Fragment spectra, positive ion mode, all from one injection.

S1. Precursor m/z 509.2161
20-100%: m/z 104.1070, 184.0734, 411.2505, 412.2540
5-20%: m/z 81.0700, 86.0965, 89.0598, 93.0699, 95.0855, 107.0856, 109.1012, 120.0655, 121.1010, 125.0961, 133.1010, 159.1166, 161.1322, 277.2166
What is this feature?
By mass alone: 161.1322 C12H17+, 159.1166 C12H15+, 120.0655 C4H10NO3+, 109.1012 C8H13+, 107.0856 C8H11+, 104.1070 C5H14NO+, 95.0855 C7H11+, 93.0699 C7H9+, 89.0598 C4H9O2+, 86.0965 C5H12N+, 81.0700 C6H9+. Tentative formulas, best first: C21H37N2O10S+ 0.08. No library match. Elutes at 3.5 min.

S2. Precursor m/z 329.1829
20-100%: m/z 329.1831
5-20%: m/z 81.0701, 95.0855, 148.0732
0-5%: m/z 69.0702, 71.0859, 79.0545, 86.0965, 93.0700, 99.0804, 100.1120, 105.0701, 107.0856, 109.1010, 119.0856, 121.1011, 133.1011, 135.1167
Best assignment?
By mass alone: 135.1167 C10H15+, 119.0856 C9H11+, 109.1010 C8H13+, 107.0856 C8H11+, 105.0701 C8H9+, 100.1120 C6H14N+, 95.0855 C7H11+, 93.0700 C7H9+, 86.0965 C5H12N+, 81.0701 C6H9+, 79.0545 C6H7+, 71.0859 C5H11+, 69.0702 C5H9+. Formula: undetermined. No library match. Elutes at 3.5 min.

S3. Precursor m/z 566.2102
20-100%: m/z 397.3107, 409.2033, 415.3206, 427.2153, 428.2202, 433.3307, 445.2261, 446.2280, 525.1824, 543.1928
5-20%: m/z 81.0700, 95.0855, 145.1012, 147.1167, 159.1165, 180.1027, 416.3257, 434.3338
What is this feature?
By mass alone: 159.1165 C12H15+, 147.1167 C11H15+, 145.1012 C11H13+, 95.0855 C7H11+, 81.0700 C6H9+. Formula: undetermined. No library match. Elutes at 3.6 min.

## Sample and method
Organism: Mus musculus
Acquired on: Q Exactive
Study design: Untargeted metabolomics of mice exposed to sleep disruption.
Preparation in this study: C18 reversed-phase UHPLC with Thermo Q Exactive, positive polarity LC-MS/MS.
Strain: C57BL/6N
Treatment: sleep disruption (group not specified)
Method: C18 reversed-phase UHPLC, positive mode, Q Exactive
Dataset: ONR MouseStudy
Tags: Sleep disruption
MassIVE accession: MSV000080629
